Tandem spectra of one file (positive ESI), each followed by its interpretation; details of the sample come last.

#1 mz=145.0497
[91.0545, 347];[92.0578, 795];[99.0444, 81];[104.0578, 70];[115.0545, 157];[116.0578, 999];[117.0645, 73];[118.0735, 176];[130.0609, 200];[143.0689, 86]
Tentative composition C6H9O4+. Another ion of the same compound would help confirm this. It comes off at 3.5 min.

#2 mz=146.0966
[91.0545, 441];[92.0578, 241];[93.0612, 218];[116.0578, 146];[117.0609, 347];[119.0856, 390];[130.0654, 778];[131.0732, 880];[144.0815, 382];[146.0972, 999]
Mass differences fit HCN to 119.0856. Candidate ion formulas, none certain: C10H12N+ (score 0.96, explains 65%). Under C10H12N+: fragment formulas: 130.0654 C9H8N+, 119.0856 C9H11+, 91.0545 C7H7+. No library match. It comes off at 3.6 min.

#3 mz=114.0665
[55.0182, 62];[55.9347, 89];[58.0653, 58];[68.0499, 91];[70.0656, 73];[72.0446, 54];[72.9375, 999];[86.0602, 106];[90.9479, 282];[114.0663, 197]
Tentative composition C4H8N3O+. This scan alone may not settle the call. Much of the strong signal is not assigned to this ion. It comes off at 3.6 min.

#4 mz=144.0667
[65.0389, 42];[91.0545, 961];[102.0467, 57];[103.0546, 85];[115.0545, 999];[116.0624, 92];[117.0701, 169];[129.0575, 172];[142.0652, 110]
Small ions: 115.0545 C9H7+, 103.0546 C8H7+, 91.0545 C7H7+. No confident formula. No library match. It comes off at 3.6 min.

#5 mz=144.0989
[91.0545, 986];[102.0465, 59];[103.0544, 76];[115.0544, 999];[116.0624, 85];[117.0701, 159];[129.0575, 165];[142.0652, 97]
No confident formula. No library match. It comes off at 3.6 min.

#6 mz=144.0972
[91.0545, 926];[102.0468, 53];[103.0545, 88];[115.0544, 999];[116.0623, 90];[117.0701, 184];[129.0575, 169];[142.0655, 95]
No confident formula. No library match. It comes off at 3.7 min.

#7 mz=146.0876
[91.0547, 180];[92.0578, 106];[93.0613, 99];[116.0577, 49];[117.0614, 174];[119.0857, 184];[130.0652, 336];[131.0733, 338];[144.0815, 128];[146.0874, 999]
No confident formula. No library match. It comes off at 3.7 min.

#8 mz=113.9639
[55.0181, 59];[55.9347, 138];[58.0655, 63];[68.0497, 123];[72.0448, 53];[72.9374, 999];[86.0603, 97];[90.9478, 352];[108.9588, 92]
Likely iron adduct ion: FeC2H4NO+. It comes off at 3.7 min.

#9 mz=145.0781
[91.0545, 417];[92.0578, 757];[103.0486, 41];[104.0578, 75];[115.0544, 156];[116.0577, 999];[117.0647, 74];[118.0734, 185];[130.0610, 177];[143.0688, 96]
Small ions: 115.0544 C9H7+, 91.0545 C7H7+. No confident formula. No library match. It comes off at 3.7 min.

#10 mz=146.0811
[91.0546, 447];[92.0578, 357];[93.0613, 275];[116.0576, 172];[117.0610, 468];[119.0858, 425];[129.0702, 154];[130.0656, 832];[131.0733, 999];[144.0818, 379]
No confident formula. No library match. It comes off at 3.8 min.

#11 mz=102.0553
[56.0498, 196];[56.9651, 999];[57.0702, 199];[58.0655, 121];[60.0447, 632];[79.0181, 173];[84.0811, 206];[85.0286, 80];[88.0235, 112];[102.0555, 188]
Ion formula C4H8NO2+; adduct and structure open. Much of the strong signal is not assigned to this ion. It comes off at 3.9 min.

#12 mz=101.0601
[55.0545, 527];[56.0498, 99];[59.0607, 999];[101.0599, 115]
C5H9O2+; most likely C5H8O2 as [M+H]+. No structure assigned. It comes off at 3.9 min.

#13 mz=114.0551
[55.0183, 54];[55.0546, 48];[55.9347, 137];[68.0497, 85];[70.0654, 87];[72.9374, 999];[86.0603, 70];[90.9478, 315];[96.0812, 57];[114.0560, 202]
Tentative composition C5H8NO2+. Much of the strong signal is not assigned to this ion. It comes off at 3.9 min.

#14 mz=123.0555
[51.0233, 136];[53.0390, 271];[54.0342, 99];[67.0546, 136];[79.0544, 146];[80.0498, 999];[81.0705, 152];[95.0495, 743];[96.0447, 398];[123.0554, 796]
[M+H]+ of C6H6N2O, probably Nicotinamide, NC(=O)c1cccnc1. It comes off at 4.0 min.
Candidates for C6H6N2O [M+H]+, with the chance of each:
- Nicotinamide, NC(=O)c1cccnc1: 0.81
- something else: 0.19
Fragment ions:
- 51.0233: C4H3+ loss of C2H4N2O
- 53.0390: C4H5+ loss of C2H2N2O
- 54.0342: C3H4N+ loss of C3H3NO
- 67.0546: C5H7+ loss of CN2O
- 80.0498: C5H6N+ loss of HNCO
- 96.0447: C5H6NO+ loss of HCN
- 123.0554: precursor

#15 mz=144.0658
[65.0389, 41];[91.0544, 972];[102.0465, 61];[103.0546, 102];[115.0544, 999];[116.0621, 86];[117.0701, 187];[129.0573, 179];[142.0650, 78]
Tentative composition C6H10NO3+. It comes off at 4.0 min.

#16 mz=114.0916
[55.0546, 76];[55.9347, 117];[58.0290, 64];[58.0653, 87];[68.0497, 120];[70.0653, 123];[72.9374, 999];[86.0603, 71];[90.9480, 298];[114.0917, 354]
Ion formula C6H12NO+; adduct and structure open. Much of the strong signal is not assigned to this ion. It comes off at 4.2 min.

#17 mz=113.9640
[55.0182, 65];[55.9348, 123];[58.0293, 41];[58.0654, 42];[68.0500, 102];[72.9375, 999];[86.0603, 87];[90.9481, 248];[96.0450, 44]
Likely iron adduct ion: FeC2H4NO+. It comes off at 4.3 min.

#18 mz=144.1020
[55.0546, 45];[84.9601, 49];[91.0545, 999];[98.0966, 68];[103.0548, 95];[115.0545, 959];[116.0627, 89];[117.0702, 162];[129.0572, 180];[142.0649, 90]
Ion formula C7H14NO2+; adduct and structure open. It comes off at 4.3 min.

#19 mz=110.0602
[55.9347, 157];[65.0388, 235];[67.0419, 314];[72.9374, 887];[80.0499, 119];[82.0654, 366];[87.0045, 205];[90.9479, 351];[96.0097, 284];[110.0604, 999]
Tentative composition C6H8NO+. It comes off at 4.4 min.

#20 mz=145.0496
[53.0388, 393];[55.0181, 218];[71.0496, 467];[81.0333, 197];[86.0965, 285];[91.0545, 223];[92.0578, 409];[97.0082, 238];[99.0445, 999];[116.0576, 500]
Mass differences fit CH2O2 to 99.0445, CH2O2 + H2O to 81.0333, C2H2O3 to 71.0496. Small ions: 99.0445 C5H7O2+, 91.0545 C7H7+, 81.0333 C5H5O+, 71.0496 C4H7O+, 55.0181 C3H3O+, 53.0388 C4H5+. No confident formula. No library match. It comes off at 4.6 min.

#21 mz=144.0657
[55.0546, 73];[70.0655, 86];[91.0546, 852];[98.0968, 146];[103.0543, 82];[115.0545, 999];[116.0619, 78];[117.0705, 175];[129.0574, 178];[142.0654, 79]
Tentative composition C6H10NO3+. It comes off at 4.6 min.

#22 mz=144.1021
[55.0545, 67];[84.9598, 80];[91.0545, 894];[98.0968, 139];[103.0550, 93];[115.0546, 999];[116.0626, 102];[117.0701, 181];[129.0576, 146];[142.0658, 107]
Ion formula C7H14NO2+; adduct and structure open. It comes off at 4.6 min.

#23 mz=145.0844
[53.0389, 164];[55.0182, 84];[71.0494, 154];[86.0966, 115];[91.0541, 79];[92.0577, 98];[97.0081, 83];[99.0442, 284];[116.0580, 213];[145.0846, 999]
Ion formula C10H10N+; adduct and structure open. What was isolated is the M+1 isotope of that ion. It comes off at 4.7 min.

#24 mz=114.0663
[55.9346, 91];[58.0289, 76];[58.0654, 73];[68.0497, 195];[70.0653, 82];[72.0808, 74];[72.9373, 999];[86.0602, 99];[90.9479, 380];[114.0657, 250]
Tentative composition C4H8N3O+. Much of the strong signal is not assigned to this ion. It comes off at 4.7 min.

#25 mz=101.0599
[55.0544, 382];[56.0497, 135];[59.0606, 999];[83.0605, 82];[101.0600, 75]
[M+H]+ of C5H8O2; best candidate, uncertain: 5-valerolactone, O=C1CCCCO1. Much of the strong signal is not assigned to this ion. It comes off at 4.7 min.

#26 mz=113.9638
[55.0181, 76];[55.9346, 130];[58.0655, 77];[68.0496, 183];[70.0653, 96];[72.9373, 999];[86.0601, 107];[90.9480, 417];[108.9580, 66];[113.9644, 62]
Likely iron adduct ion: FeC2H4NO+. It comes off at 4.7 min.

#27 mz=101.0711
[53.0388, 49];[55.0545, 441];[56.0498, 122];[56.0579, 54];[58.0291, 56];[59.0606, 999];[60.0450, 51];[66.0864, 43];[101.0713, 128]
C4H9N2O+; most likely C4H8N2O as [M+H]+. No structure assigned. It comes off at 4.7 min.
Candidates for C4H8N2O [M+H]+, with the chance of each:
- CC(=O)N(C)C=N (in silico): 0.20
- something else: 0.80
Fragment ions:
- 56.0498: C3H6N+ loss of CH3NO
- 58.0291: C2H4NO+ loss of C2H5N
- 59.0606: C2H7N2+ loss of C2H2O
- 60.0450: C2H6NO+ loss of C2H3N
- 101.0713: precursor

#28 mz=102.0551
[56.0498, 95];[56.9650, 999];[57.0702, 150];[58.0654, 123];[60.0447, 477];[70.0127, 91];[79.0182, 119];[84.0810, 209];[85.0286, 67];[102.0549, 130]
C4H8NO2+; most likely C4H7NO2 as [M+H]+. No structure assigned. Much of the strong signal is not assigned to this ion. It comes off at 4.7 min.

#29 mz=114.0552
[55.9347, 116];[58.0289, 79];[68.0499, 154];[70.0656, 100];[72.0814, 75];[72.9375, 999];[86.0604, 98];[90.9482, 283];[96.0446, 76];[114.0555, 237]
Ion formula C5H8NO2+; adduct and structure open. Much of the strong signal is not assigned to this ion. It comes off at 4.8 min.

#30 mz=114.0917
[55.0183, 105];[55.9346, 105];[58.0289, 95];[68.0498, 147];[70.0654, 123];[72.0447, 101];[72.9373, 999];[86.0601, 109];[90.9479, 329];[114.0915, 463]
Ion formula C6H12NO+; adduct and structure open. It comes off at 4.9 min.

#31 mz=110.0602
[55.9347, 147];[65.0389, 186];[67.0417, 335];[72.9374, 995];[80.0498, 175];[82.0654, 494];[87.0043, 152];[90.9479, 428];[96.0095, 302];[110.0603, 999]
Tentative composition C6H8NO+. It comes off at 5.0 min.

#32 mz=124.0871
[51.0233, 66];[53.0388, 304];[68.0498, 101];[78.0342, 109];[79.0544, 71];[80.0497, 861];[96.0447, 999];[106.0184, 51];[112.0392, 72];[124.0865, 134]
C6H10N3+; most likely C6H9N3 as [M+H]+. No structure assigned. It comes off at 5.1 min.
Candidates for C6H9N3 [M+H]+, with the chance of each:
- benzene-1,3,5-triamine, Nc1cc(N)cc(N)c1: 0.12
- 2,5-dimethylpyrimidin-4-amine, Cc1ncc(C)c(N)n1: 0.05
- 2-amino-4,6-dimethylpyrimidine, Cc1cc(C)nc(N)n1: 0.04
- something else: 0.79
Fragment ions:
- 51.0233: C4H3+ loss of C2H7N3
- 53.0388: C4H5+ loss of C2H5N3
- 68.0498: C4H6N+ loss of C2H4N2
- 78.0342: C5H4N+ loss of CH6N2
- 80.0497: C5H6N+ loss of CH4N2
- 124.0865: precursor

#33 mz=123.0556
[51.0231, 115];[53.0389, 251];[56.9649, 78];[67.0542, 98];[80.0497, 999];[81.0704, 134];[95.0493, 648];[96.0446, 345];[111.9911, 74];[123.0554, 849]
[M+H]+ of C6H6N2O, probably Nicotinamide, NC(=O)c1cccnc1. It comes off at 5.2 min.
Candidates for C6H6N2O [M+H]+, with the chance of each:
- Nicotinamide, NC(=O)c1cccnc1: 0.80
- something else: 0.20
Fragment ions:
- 51.0231: C4H3+ loss of C2H4N2O
- 53.0389: C4H5+ loss of C2H2N2O
- 67.0542: C5H7+ loss of CN2O
- 80.0497: C5H6N+ loss of HNCO
- 96.0446: C5H6NO+ loss of HCN
- 123.0554: precursor

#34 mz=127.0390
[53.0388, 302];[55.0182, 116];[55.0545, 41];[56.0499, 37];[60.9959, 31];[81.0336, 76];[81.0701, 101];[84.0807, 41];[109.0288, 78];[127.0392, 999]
Mass differences fit H2O to 109.0288, CH2O2 to 81.0336, C2H2O3 to 53.0388. Small ions: 109.0288 C6H5O2+, 81.0336 C5H5O+, 55.0545 C4H7+, 55.0182 C3H3O+, 53.0388 C4H5+. No confident formula. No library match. It comes off at 5.2 min.

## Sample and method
Instrument: Orbitrap Fusion Lumos
Preparation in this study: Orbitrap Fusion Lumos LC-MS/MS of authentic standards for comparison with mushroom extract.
Study design: Aryl hydrocarbon receptor modulators were sought in white button mushrooms.
Material: 6-methylisoquinoline
Run type: standard
Project: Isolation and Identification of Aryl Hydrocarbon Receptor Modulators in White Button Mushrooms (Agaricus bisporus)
